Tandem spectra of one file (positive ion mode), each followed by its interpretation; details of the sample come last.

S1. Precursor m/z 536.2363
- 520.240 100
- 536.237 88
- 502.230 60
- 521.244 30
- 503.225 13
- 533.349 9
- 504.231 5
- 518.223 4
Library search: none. Ranked ion formulas (unconfirmed): C30H32F2N3O4+ 0.22. RT 5.1 min.

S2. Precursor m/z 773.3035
- 773.304 100 "precursor"
- 597.272 95
- 598.274 41
- 311.142 32 "C18H19N2O3+"
- 755.292 19 "C40H43N4O11+"
- 313.155 15 "C18H21N2O3+"
- 297.125 14 "C17H17N2O3+"
- 473.158 12 "C23H25N2O9+"
- 756.295 12
- 599.275 8
- 537.250 6
- 312.142 6 "C10H22N3O8+"
- 355.264 6 "C24H35O2+"
- 639.285 6
- 597.205 5 "C37H29N2O6+"
- 474.160 4
- 579.261 4
- 737.282 4 "C40H41N4O10+"
Ion formula probably C40H45N4O12+. Class: Tetrapyrroles and derivatives. RT 5.3 min.

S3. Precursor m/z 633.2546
- 299.140 100 "C17H19N2O3+"
- 633.256 51 "precursor"
- 429.164 23 "C17H25N4O9+"
- 300.143 20
- 427.150 17 "C22H23N2O7+"
- 327.132 15
- 301.117 14 "C13H19NO7+•"
- 255.116 9
- 286.129 7 "C13H20NO6+"
- 428.154 6
- 190.087 5 "C11H12NO2+"
- 317.112 5
- 326.125 4 "C15H20NO7+"
- 297.122 4
Ion formula probably C33H37N4O9+. RT 5.4 min.

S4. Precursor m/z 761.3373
- 313.155 100 "C18H21N2O3+"
- 299.141 23 "C17H19N2O3+"
- 314.159 17
- 443.181 14
- 461.196 9
- 475.173 7 "C23H27N2O9+"
- 462.193 6 "C27H28NO6+"
- 743.330 5 "C40H47N4O10+"
- 741.320 4
Likely formula C40H48N4O11 ([M+H]+, ion C40H49N4O11+). Class: Tetrapyrroles and derivatives. RT 5.6 min.

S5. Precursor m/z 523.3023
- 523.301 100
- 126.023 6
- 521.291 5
The ion is C30H44NaO6+. This ion alone may not settle the call. RT 5.7 min.

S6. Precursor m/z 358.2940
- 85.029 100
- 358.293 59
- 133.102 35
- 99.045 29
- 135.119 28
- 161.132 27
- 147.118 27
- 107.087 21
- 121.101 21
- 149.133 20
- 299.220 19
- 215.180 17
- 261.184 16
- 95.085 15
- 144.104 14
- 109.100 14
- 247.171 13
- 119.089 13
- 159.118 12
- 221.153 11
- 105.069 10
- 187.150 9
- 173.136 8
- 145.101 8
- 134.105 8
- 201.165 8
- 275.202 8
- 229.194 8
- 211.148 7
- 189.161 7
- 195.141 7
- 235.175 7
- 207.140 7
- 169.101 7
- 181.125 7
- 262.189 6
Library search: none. Ranked ion formulas (unconfirmed): C20H40NO4+ 0.21. Neutral losses: C3H9N to 299.220. Small ions: 149.133 C11H17+, 147.118 C11H15+, 145.101 C11H13+, 133.102 C10H13+, 99.045 C5H7O2+, 95.085 C7H11+, 85.029 C4H5O2+. RT 5.7 min.

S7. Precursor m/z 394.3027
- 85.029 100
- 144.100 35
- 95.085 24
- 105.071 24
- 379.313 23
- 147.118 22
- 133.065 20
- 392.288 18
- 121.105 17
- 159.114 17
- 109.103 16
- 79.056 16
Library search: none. Formula: undetermined. Small ions: 147.118 C11H15+, 105.071 C8H9+, 95.085 C7H11+, 85.029 C4H5O2+. RT 5.9 min.

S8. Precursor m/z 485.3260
- 485.326 100 "precursor"
- 107.086 12 "C8H11+"
- 467.314 9
- 161.132 8 "C12H17+"
- 331.187 6
- 243.175 6 "C17H23O+"
- 203.143 5 "C14H19O+"
- 345.208 5 "C21H29O4+"
- 109.101 5 "C8H13+"
- 149.096 5 "C10H13O+"
- 185.132 4
- 121.101 4 "C9H13+"
- 173.133 4 "C13H17+"
- 159.117 4 "C12H15+"
- 293.225 4
- 271.206 3 "C19H27O+"
- 123.117 3 "C9H15+"
- 119.087 3 "C9H11+"
- 149.130 3
- 227.178 3
- 147.116 3
- 201.129 3 "C14H17O+"
- 241.166 3
- 468.321 3
- 346.212 3
- 483.306 3
- 187.152 3
- 217.159 3 "C15H21O+"
- 189.129 3 "C13H17O+"
- 201.165 3 "C15H21+"
- 145.099 3
- 175.148 3 "C13H19+"
- 452.291 3 "C29H40O4+•"
- 177.167 3
- 189.165 2 "C14H21+"
- 311.239 2 "C22H31O+"
Ion formula probably C30H45O5+. RT 6.2 min.

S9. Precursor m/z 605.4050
- 165.092 100 "C10H13O2+"
- 559.306 16
- 541.288 15
- 523.280 11
- 166.093 11
- 313.156 7
- 141.019 6 "C6H5O4+"
- 439.369 6
- 561.294 5
- 274.923 5
- 539.268 5
- 199.149 4 "C15H19+"
- 137.098 4
- 557.274 4
Ion formula probably C35H57O8+. RT 6.2 min.

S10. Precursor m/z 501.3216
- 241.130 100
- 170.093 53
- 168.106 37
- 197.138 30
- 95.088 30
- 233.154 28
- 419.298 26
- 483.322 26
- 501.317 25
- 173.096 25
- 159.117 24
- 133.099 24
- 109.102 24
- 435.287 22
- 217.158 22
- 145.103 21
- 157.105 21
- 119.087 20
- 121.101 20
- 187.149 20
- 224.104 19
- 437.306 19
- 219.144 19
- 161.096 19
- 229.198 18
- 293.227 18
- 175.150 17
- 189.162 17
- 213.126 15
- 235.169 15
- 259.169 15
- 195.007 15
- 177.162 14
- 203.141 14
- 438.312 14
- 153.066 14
Ion formula probably C30H45O6+. RT 6.4 min.

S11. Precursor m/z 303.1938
- 107.086 100 "C8H11+"
- 147.117 89 "C11H15+"
- 105.071 69 "C8H9+"
- 163.148 65 "C12H19+"
- 121.102 39 "C9H13+"
- 119.086 36 "C9H11+"
- 109.102 35 "C8H13+"
- 93.072 34
- 161.134 33 "C12H17+"
- 95.087 29 "C7H11+"
- 81.070 29 "C6H9+"
- 133.103 28
- 135.118 25 "C10H15+"
- 79.056 22
- 91.054 15 "C7H7+"
- 123.117 12 "C9H15+"
- 120.090 10
- 148.116 10
- 110.104 9
- 203.178 9
- 83.086 9 "C6H11+"
- 164.155 8
- 243.172 7 "C15H24NaO+"
- 77.038 7 "C6H5+"
- 151.112 7 "C10H15O+"
- 106.076 5
- 151.147 5
- 117.070 5 "C9H9+"
Ion formula probably C17H28NaO3+. RT 6.8 min.

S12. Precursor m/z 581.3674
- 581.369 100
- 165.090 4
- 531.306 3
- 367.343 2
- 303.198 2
Ion formula probably C30H54NaO9+. This ion alone may not settle the call. RT 6.8 min.

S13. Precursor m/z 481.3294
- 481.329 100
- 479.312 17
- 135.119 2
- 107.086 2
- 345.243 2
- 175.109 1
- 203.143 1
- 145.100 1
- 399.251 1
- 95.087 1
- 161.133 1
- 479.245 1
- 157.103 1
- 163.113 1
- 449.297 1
The ion is C29H46NaO4+. This ion alone may not settle the call. RT 7.2 min.

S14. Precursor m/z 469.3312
- 469.331 100 "precursor"
- 259.169 14
- 121.066 10 "C8H9O+"
- 331.228 10 "C21H31O3+"
- 121.101 8 "C9H13+"
- 149.097 7 "C10H13O+"
- 173.133 7 "C13H17+"
- 107.087 6 "C8H11+"
- 95.086 5 "C7H11+"
- 161.133 5 "C12H17+"
- 123.081 4 "C8H11O+"
- 187.147 4
- 201.127 4
- 217.160 4 "C15H21O+"
- 109.100 4
- 175.151 4
- 149.131 4
- 231.178 4
- 135.120 3
- 133.104 3
- 241.162 3
- 317.220 3
- 105.071 3 "C8H9+"
- 123.119 3
- 179.107 3 "C11H15O2+"
- 119.087 3
- 185.134 3 "C14H17+"
- 93.069 3
- 163.147 3
- 213.167 3
- 451.306 3
- 215.182 3
- 189.165 3 "C14H21+"
- 135.080 3 "C9H11O+"
- 159.120 3
- 137.097 3 "C9H13O+"
Likely formula C30H44O4 ([M+H]+, ion C30H45O4+). RT 7.2 min.

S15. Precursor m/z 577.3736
- 383.331 100 "C27H43O+"
- 401.342 54 "C27H45O2+"
- 365.322 39 "C27H41+"
- 121.065 28 "C8H9O+"
- 384.336 24
- 145.102 22 "C11H13+"
- 149.096 22 "C10H13O+"
- 229.159 21 "C16H21O+"
- 177.128 18 "C12H17O+"
- 133.101 17 "C10H13+"
- 189.129 16 "C13H17O+"
- 107.085 13 "C8H11+"
- 135.116 13
- 531.303 12
- 257.194 12
- 402.348 12
- 217.157 11
- 175.148 11 "C13H19+"
- 271.205 11
- 105.070 10 "C8H9+"
- 97.066 9 "C6H9O+"
- 215.140 9
- 163.111 9
- 207.212 9 "C15H27+"
- 366.322 8
- 123.085 8
- 193.196 8 "C14H25+"
- 259.241 8
- 157.100 8
- 179.179 8
- 161.097 8 "C11H13O+"
- 173.133 8 "C13H17+"
- 161.131 8
- 95.086 7 "C7H11+"
- 147.115 7
- 239.182 7
Ion formula probably C33H53O8+. The call may need more than this one scan. RT 7.2 min.

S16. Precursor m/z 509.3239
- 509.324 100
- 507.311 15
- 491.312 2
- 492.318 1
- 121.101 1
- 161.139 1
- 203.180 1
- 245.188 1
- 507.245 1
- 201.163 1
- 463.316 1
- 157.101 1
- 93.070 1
The ion is C30H46NaO5+. This ion alone may not settle the call. RT 7.2 min.

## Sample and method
Sample origin: Acinonyx jubatus
Instrument: maXis
Preparation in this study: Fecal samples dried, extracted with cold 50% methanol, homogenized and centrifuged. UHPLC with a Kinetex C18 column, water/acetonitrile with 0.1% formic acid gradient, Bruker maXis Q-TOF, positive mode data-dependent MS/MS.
Sample: treatment: diet transition phase 2; method: C18 UHPLC, maXis Q-TOF, positive mode; extract: 50% methanol; material: feces
Dataset: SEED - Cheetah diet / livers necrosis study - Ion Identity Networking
